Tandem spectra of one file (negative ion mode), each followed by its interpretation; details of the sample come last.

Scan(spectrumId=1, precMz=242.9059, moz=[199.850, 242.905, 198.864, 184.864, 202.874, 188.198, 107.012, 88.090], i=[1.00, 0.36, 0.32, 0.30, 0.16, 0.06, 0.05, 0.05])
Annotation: Likely inorganic or metal-containing ion. (p = 0.80). Retention time: 382 s. Collision energy 21.5.

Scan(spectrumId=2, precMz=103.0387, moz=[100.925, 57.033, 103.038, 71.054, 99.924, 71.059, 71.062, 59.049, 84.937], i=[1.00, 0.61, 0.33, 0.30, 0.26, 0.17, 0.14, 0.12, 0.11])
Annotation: Mass differences fit CH2O2 to 57.033. Formula: undetermined. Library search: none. The spectrum may be mixed. Retention time: 383 s. Collision energy 21.5.

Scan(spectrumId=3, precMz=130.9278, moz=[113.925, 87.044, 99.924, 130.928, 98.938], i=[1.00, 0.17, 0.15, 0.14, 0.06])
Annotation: Likely inorganic or metal-containing ion. (p = 0.80). Retention time: 383 s. Collision energy 21.5.

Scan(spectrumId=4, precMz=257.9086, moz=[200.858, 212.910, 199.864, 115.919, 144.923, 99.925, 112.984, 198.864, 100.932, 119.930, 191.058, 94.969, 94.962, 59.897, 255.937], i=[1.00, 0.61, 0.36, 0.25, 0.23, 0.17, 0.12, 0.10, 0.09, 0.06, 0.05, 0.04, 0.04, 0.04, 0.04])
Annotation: Likely inorganic or metal-containing ion. (p = 0.80). Retention time: 383 s. Collision energy 21.5.

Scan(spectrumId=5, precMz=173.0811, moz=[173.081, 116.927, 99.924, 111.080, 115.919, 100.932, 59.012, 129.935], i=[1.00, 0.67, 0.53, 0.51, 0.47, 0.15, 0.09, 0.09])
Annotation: Likely inorganic or metal-containing ion. (p = 0.80). Retention time: 384 s. Collision energy 21.5.

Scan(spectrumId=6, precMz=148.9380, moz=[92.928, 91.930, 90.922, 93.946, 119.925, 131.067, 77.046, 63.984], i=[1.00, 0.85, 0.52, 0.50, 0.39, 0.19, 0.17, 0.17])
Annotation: Likely inorganic or metal-containing ion. (p = 0.80) The spectrum may be mixed. Retention time: 384 s. Collision energy 21.5.

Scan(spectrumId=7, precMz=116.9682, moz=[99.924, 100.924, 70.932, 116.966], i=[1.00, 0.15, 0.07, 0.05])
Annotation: Likely inorganic or metal-containing ion. A better scan would help confirm this. (p = 0.78) The spectrum may be mixed. Retention time: 384 s. Collision energy 21.5.

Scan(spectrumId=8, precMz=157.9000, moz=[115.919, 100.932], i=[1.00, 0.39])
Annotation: Likely inorganic or metal-containing ion. (p = 0.80). Retention time: 384 s. Collision energy 21.5.

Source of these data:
Species: Solanum lycopersicum
Instrument: Thermo Q Exactive Plus Orbitrap
This injection: extract: isopropanol/chloroform/methanol lipid extraction; material: roots; method: C30 reversed phase, negative mode; strain: Moneymaker; treatment: control (no waterlogging)
Dataset: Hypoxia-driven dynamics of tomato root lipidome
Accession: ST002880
